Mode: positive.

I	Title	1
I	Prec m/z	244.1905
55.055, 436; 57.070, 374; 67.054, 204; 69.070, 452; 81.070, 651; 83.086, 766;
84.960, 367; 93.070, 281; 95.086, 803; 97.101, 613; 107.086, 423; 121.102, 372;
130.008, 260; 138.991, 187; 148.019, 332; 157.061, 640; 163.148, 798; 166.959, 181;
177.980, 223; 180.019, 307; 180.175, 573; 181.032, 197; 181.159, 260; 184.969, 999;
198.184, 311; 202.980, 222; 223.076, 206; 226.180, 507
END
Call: Composition C13H26NO3+; not identified further. This scan alone may not settle the call. Estimated probability 0.96. Elutes at 6.9 min.
Peaks:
226.180 = C13H24NO2+ loss of H2O
198.184 = C12H24NO+ loss of CH2O2
181.159 = C12H21O+ loss of CH5NO2
180.175 = C12H22N+ loss of CH2O2 + H2O
163.148 = C12H19+ loss of CH7NO3
121.102 = C9H13+
107.086 = C8H11+
97.101 = C7H13+
95.086 = C7H11+
93.070 = C7H9+
83.086 = C6H11+
81.070 = C6H9+
69.070 = C5H9+
67.054 = C5H7+
57.070 = C4H9+
55.055 = C4H7+

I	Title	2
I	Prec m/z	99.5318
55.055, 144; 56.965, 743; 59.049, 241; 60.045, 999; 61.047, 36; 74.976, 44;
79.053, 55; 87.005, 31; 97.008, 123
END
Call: Unassigned. Elutes at 6.2 min.

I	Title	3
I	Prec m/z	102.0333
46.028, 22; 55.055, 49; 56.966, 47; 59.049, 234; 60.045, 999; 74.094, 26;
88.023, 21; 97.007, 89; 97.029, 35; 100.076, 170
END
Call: No confident match or formula. Elutes at 6.5 min.

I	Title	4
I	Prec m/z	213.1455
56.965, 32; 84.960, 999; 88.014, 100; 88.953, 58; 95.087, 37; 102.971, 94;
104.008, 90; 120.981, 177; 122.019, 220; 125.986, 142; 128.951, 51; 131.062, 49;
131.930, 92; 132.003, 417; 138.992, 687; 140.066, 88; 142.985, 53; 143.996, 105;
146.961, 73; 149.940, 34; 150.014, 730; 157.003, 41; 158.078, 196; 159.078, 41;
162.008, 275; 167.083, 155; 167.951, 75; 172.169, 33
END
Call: Ion formula probably C12H21O3+. This spectrum alone may not be enough to confirm it. Much of the strong signal is not assigned to this ion. Elutes at 6.6 min.

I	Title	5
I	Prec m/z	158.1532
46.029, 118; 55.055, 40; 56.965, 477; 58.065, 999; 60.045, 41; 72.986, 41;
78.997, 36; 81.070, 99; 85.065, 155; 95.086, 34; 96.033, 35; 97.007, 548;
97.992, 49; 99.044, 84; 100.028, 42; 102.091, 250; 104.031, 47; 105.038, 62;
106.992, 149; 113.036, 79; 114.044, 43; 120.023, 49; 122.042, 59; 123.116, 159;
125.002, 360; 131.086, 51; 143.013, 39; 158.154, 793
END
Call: Likely formula C9H19NO ([M+H]+, ion C9H20NO+). This scan alone may not settle the call. Estimated probability 0.73. Elutes at 7.3 min.
Ranked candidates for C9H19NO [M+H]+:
2,2,6,6-Tetramethyl-4-piperidinol, CC1(C)CC(O)CC(C)(C)N1, p=0.30
not listed, p=0.70
Peaks:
158.154 = C9H20NO+ precursor
123.116 = C9H15+ loss of H2O + NH3
102.091 = C5H12NO+ loss of C4H8
85.065 = C5H9O+ loss of C4H11N
81.070 = C6H9+ loss of C3H11NO
60.045 = C2H6NO+ loss of C7H14
58.065 = C3H8N+
55.055 = C4H7+
46.029 = CH4NO+

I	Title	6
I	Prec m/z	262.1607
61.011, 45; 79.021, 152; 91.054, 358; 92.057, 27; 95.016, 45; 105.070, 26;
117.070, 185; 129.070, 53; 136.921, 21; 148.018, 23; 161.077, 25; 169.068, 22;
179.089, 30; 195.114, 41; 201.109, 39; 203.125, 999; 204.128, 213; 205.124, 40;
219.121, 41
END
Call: Low-mass fragments fit 129.070 C10H9+, 117.070 C9H9+, 91.054 C7H7+. Elutes at 7.5 min.

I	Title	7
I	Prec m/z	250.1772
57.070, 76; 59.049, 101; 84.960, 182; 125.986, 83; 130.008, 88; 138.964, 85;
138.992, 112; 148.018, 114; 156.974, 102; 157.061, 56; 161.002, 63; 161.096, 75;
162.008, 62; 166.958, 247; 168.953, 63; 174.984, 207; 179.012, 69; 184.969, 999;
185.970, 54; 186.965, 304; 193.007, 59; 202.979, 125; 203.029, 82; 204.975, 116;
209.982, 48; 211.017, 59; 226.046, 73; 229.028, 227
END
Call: Composition C13H25NNaO2+; not identified further. Another ion of the same compound would help confirm this. Much of the strong signal is not assigned to this ion. Elutes at 7.3 min.

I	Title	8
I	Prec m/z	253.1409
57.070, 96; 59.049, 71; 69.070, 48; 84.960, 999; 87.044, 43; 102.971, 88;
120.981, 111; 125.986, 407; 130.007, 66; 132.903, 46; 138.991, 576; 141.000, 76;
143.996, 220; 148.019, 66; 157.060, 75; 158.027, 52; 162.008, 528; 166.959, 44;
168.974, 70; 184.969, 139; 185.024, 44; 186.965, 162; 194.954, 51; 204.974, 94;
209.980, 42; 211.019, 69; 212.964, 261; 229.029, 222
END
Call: Ion formula probably C12H22NaO4+. This spectrum alone may not be enough to confirm it. Much of the strong signal is not assigned to this ion. Elutes at 7.5 min.

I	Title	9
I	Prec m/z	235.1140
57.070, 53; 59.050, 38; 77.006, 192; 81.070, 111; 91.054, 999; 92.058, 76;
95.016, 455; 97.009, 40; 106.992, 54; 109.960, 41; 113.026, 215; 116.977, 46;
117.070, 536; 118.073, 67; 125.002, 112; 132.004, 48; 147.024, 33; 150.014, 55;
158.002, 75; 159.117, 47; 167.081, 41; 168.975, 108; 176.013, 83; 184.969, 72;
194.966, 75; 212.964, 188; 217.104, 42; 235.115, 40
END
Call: Ion formula probably C14H19OS+. Estimated probability 0.59. Elutes at 6.8 min.
Peaks:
235.115 = C14H19OS+ precursor
217.104 = C14H17S+ loss of H2O
159.117 = C12H15+ loss of C2H4OS
117.070 = C9H9+
91.054 = C7H7+
81.070 = C6H9+
77.006 = C2H5OS+
57.070 = C4H9+

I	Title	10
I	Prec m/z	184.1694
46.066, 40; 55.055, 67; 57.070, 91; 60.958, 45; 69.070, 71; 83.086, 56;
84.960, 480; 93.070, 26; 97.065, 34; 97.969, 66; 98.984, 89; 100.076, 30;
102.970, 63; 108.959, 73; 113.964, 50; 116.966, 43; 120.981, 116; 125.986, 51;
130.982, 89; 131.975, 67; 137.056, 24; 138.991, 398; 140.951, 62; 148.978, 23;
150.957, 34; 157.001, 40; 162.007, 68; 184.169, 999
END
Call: Ion formula probably C11H22NO+. Elutes at 6.8 min.

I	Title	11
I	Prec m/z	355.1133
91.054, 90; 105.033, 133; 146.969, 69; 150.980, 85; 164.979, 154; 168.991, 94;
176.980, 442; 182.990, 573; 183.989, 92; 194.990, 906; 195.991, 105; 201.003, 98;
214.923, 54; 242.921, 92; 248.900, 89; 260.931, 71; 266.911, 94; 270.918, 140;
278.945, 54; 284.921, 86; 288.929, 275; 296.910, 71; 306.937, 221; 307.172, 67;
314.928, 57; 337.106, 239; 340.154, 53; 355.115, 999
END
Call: Ion formula probably C18H20NaO6+. Estimated probability 0.78. Elutes at 6.5 min.
Peaks:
355.115 = C18H20NaO6+ precursor
337.106 = C18H18NaO5+ loss of H2O
194.990 = C6H4NaO6+
182.990 = C5H4NaO6+
105.033 = C7H5O+
91.054 = C7H7+

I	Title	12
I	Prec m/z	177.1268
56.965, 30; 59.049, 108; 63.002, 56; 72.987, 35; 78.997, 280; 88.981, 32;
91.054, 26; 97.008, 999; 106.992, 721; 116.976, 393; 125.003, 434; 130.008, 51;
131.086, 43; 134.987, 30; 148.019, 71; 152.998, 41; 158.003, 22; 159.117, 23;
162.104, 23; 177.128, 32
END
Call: Ion formula probably C12H17O+. This spectrum alone may not be enough to confirm it. Much of the strong signal is not assigned to this ion. Elutes at 5.9 min.

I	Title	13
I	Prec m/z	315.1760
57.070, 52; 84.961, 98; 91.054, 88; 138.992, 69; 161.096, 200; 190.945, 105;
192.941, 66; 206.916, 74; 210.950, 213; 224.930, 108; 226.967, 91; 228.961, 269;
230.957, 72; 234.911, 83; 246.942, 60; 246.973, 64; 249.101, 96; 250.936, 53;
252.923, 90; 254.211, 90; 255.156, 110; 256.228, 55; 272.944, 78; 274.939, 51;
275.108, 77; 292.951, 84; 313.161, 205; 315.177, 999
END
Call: Likely formula C14H28O6 ([M+Na]+, ion C14H28NaO6+). Elutes at 6.4 min.

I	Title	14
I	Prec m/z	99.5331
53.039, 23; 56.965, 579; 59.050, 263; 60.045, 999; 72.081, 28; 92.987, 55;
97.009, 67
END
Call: Unassigned. Elutes at 6.5 min.

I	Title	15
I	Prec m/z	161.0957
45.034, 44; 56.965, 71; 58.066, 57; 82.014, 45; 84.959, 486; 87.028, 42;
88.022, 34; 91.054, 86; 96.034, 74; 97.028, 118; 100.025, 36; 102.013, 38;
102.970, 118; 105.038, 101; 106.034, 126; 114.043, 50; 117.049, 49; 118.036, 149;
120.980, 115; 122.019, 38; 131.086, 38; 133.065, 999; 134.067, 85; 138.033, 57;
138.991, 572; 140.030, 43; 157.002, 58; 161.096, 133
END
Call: Ion formula probably C11H13O+. Much of the strong signal is not assigned to this ion. Elutes at 6.1 min.

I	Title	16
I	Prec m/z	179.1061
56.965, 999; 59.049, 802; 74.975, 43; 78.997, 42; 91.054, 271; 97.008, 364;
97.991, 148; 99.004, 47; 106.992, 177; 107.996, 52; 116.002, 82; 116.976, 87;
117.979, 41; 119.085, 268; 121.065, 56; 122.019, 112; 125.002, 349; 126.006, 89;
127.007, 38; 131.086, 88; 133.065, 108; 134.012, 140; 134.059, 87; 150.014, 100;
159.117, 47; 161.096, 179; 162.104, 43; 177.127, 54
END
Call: Likely formula C11H14O2 ([M+H]+, ion C11H15O2+). Much of the strong signal is not assigned to this ion. Elutes at 6.1 min.

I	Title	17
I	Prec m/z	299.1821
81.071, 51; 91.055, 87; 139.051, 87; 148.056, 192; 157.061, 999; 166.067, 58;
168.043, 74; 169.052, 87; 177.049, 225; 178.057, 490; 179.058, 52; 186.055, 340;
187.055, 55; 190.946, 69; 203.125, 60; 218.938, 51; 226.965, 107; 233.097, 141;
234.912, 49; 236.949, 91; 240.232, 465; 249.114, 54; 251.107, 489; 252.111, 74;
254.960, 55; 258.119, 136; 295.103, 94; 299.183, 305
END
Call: Low-mass fragments fit 91.055 C7H7+, 81.071 C6H9+. Elutes at 7.5 min.

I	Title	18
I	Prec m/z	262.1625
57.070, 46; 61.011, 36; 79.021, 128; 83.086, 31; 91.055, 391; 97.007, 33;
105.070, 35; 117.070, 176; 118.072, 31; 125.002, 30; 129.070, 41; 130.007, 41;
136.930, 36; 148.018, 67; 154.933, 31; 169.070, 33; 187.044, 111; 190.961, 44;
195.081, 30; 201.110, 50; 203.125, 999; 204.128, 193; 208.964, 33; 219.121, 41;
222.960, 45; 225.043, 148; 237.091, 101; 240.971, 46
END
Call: Low-mass fragments fit 117.070 C9H9+, 91.055 C7H7+. Elutes at 7.0 min.

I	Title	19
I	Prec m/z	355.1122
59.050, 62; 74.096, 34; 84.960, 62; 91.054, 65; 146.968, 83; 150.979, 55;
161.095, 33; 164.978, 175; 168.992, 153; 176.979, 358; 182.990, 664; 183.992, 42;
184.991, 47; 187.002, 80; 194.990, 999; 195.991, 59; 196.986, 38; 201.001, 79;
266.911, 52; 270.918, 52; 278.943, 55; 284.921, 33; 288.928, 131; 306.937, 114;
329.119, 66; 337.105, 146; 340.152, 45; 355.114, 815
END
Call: Ion formula probably C18H20NaO6+. Estimated probability 0.78. Elutes at 6.9 min.
Peaks:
355.114 = C18H20NaO6+ precursor
337.105 = C18H18NaO5+ loss of H2O
194.990 = C6H4NaO6+
182.990 = C5H4NaO6+
91.054 = C7H7+
59.050 = C3H7O+

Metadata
Sample origin: Taonia atomaria
Instrument: LCMS-qTOF
Preparation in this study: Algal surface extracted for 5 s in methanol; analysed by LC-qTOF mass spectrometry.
Material: algal surface extract
Extract: methanol, 5 s surface dip
Project: Taonia atomaria EMPREINTES project
Tags: Seaweed Surface Metabolomics
